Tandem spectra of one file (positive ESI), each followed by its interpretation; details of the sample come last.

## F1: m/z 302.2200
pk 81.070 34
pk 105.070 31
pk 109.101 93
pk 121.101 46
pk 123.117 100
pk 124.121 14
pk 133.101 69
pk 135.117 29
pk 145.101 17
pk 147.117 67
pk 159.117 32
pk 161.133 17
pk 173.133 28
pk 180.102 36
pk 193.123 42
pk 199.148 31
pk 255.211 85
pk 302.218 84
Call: Best ion formula, uncertain: C20H29O2+. The selected precursor is its M+1 isotope peak. (p = 0.54). Eluted at 303 s.

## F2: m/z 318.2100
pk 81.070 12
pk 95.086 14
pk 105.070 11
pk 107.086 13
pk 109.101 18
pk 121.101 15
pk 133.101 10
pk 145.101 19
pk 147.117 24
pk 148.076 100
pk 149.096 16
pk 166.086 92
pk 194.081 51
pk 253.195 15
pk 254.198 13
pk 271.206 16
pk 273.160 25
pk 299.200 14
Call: Small ions: 109.101 C8H13+, 107.086 C8H11+, 105.070 C8H9+, 95.086 C7H11+, 81.070 C6H9+. Eluted at 216 s.

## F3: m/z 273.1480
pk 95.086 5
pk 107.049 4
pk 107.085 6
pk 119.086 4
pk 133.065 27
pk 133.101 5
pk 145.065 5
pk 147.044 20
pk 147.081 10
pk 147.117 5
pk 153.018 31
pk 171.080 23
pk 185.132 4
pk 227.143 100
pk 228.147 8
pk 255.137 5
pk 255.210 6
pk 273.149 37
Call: Likely formula C17H20O3 ([M+H]+, ion C17H21O3+). (p = 0.84). Eluted at 254 s.
Peak formulas, by exact mass: 95.086 = C7H11+ (loss of C10H10O3); 107.049 = C7H7O+ (loss of C10H14O2); 107.085 = C8H11+ (loss of C9H10O3); 119.086 = C9H11+ (loss of C8H10O3); 133.065 = C9H9O+ (loss of C8H12O2); 133.101 = C10H13+ (loss of C7H8O3); 145.065 = C10H9O+ (loss of C7H12O2); 147.044 = C9H7O2+ (loss of C8H14O); 147.081 = C10H11O+ (loss of C7H10O2); 147.117 = C11H15+ (loss of C6H6O3); 171.080 = C12H11O+ (loss of C5H10O2); 185.132 = C14H17+ (loss of C3H4O3); 227.143 = C16H19O+ (loss of CH2O2); 255.137 = C17H19O2+ (loss of H2O); 273.149 = C17H21O3+ (precursor)
Chance of each structure for C17H20O3 [M+H]+: 0.12 CC1(C(=O)O)CCCC2(C)c3ccccc3C(=O)CC12; 0.11 CC12CCC3c4ccc(O)cc4CCC3C1COC2=O; 0.77 other

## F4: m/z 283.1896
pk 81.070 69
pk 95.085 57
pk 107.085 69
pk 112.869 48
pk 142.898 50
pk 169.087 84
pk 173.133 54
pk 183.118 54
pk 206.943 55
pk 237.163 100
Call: Best ion formula, uncertain: C16H27O4+. Another ion of the same compound would help confirm this. (p = 0.83). Eluted at 273 s.
Peak formulas, by exact mass: 81.070 = C6H9+; 95.085 = C7H11+ (loss of C9H16O4); 107.085 = C8H11+ (loss of C8H16O4); 169.087 = C9H13O3+ (loss of C7H14O); 173.133 = C13H17+ (loss of C3H10O4)

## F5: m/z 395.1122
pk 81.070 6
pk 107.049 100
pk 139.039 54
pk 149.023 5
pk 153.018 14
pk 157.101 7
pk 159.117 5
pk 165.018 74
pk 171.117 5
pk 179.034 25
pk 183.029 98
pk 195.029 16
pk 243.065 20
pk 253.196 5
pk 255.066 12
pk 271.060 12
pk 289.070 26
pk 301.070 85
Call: Likely formula C22H18O7 ([M+H]+, ion C22H19O7+). (p = 0.98). Eluted at 274 s.
Peak formulas, by exact mass: 81.070 = C6H9+; 107.049 = C7H7O+; 139.039 = C7H7O3+; 149.023 = C8H5O3+; 153.018 = C7H5O4+; 157.101 = C12H13+; 165.018 = C8H5O4+; 179.034 = C9H7O4+; 183.029 = C8H7O5+; 195.029 = C9H7O5+; 243.065 = C14H11O4+ (loss of C8H8O3); 255.066 = C15H11O4+ (loss of C7H8O3); 271.060 = C15H11O5+ (loss of C7H8O2); 289.070 = C15H13O6+ (loss of C7H6O); 301.070 = C16H13O6+ (loss of C6H6O)
Chance of each structure for C22H18O7 [M+H]+: 0.11 O=C1c2c(O)cc(O)c(Cc3ccccc3O)c2OC(c2ccc(O)cc2)C1O (in silico); 0.04 Gericudranin E, O=C1c2c(cc(O)c(Cc3ccc(O)cc3)c2O)OC(c2ccc(O)cc2)C1O; 0.03 O=C1c2c(cc(O)c(Cc3ccccc3O)c2O)OC(c2ccc(O)cc2)C1O (in silico); 0.82 other

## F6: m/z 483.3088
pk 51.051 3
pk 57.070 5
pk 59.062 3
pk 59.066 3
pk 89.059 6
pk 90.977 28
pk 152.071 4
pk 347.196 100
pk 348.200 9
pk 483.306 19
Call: Small ions: 89.059 C4H9O2+, 57.070 C4H9+. Eluted at 451 s.

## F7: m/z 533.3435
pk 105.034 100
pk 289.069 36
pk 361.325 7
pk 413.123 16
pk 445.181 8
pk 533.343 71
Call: Formula candidates: C26H54KO8+, score 0.16. Eluted at 318 s.

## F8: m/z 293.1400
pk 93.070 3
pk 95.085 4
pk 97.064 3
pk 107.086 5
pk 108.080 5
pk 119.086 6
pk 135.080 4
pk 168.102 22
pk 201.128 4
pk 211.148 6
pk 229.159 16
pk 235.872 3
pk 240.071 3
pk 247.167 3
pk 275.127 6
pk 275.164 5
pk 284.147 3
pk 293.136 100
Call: Small ions: 135.080 C9H11O+, 119.086 C9H11+, 108.080 C7H10N+, 107.086 C8H11+, 95.085 C7H11+, 93.070 C7H9+. Eluted at 194 s.

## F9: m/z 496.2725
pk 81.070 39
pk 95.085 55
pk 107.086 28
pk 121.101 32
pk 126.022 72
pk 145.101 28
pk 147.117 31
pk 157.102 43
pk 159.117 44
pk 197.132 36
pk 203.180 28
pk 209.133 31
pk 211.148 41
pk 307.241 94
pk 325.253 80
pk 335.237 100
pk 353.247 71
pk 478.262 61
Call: Likely formula C26H41NO6S ([M+H]+, ion C26H42NO6S+). (p = 0.83). Eluted at 230 s.
Peak formulas, by exact mass: 81.070 = C6H9+; 95.085 = C7H11+; 107.086 = C8H11+; 121.101 = C9H13+; 126.022 = C2H8NO3S+; 145.101 = C11H13+; 147.117 = C11H15+; 157.102 = C12H13+; 159.117 = C12H15+; 197.132 = C15H17+; 203.180 = C15H23+; 209.133 = C16H17+; 211.148 = C16H19+; 325.253 = C23H33O+ (loss of C3H9NO5S); 335.237 = C24H31O+ (loss of C2H11NO5S); 353.247 = C24H33O2+ (loss of C2H9NO4S); 478.262 = C26H40NO5S+ (loss of H2O)
Chance of each structure for C26H41NO6S [M+H]+: 0.09 CC(=CCC(=O)NCCS(=O)(=O)O)C1CCC2C3C(=O)CC4CC(O)CCC4(C)C3CCC12C (in silico); 0.06 CC(CCC(=O)NCCS(=O)(=O)O)C1CCC2C3CCC4CC(O)CCC4(C)C3=CC(=O)C12C (in silico); 0.85 other

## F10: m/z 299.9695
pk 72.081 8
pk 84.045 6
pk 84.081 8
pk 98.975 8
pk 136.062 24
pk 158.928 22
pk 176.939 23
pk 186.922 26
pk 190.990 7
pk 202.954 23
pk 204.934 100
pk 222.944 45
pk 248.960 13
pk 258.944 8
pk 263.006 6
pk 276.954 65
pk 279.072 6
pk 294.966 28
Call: Likely inorganic or metal-containing ion. (p = 0.80). Eluted at 18 s.

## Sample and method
Sample origin: Rattus norvegicus
Instrument: Q Exactive
Preparation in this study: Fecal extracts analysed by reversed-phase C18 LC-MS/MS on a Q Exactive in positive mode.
Treatment: control diet
Material: feces
Setting: chronic disruption of rhythms
Data set: ONR Primary - Rat - fecal
Keywords: ONR, Stool, metabolomics, sleep, GNPS
